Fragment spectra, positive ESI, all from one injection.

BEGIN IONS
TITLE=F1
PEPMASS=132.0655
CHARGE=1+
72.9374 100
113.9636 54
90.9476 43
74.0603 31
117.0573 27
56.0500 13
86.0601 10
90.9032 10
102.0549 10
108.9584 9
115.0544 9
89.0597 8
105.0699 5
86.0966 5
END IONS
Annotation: Neutral losses: CH2O2 to 86.0601. Ion formula C5H10NO3+; adduct and structure open. A better scan would help confirm this. Much of the strong signal is not assigned to this ion. Elutes at 52 s.

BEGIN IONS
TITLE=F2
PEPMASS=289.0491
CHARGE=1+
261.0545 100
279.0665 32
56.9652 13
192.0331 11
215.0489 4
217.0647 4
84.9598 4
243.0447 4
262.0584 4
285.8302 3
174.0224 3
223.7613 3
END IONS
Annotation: Neutral losses: CO to 261.0545. Ion formula probably C18H9O4+. A better scan would help confirm this. Estimated probability 0.70. Elutes at 53 s.

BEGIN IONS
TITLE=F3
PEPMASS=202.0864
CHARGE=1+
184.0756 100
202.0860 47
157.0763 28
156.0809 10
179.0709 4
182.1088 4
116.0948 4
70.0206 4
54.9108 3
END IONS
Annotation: Neutral losses: H2O to 184.0756. Formula candidates: C12H12NO2+ 0.94. The first would be C12H11NO2 as [M+H]+. Under C12H12NO2+: assigned ions: 184.0756 C12H10NO+, 156.0809 C11H10N+. Elutes at 54 s.

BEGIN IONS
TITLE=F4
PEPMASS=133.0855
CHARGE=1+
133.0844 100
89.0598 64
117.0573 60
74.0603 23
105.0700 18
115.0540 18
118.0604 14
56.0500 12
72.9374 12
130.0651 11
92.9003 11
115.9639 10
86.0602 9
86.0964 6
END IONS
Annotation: Ion formula probably C6H13O3+. A better scan would help confirm this. Elutes at 54 s.

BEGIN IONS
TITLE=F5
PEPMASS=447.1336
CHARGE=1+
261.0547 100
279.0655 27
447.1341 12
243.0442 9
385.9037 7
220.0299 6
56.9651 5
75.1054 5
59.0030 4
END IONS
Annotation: Ion formula probably C28H19N2O4+. A better scan would help confirm this. Estimated probability 0.80. Elutes at 55 s.

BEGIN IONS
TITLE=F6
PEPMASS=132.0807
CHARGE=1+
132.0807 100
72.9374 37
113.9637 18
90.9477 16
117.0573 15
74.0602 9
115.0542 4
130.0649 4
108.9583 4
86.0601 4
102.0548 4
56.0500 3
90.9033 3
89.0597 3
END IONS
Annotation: Neutral losses: NH3 to 115.0542. Main product ions: 115.0542 C9H7+, 56.0500 C3H6N+. Ion formula C9H10N+; adduct and structure open. Elutes at 55 s.

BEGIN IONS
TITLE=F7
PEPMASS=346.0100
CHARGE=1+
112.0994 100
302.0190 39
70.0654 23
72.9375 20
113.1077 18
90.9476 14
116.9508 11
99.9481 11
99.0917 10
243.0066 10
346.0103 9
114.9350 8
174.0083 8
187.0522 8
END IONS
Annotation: Reads as iron adduct ion (FeC10H14N2O8+). Estimated probability 0.67. Elutes at 55 s.

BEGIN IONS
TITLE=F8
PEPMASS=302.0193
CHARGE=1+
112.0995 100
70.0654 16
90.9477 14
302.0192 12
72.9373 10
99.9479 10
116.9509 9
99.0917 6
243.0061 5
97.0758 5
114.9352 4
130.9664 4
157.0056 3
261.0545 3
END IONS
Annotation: Low-mass fragments fit 99.0917 C5H11N2+, 70.0654 C4H8N+. Elutes at 57 s.

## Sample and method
Sample origin: Homo sapiens
Instrument: Q Exactive
Clinical group: healthy baseline
Time: Visit1
Extract: methanol-water (4:1)
Material: blood plasma
Sampling clock time: 8:05
Method: C18 positive mode Q Exactive
Dataset: ONR Primary - Human-Plasma
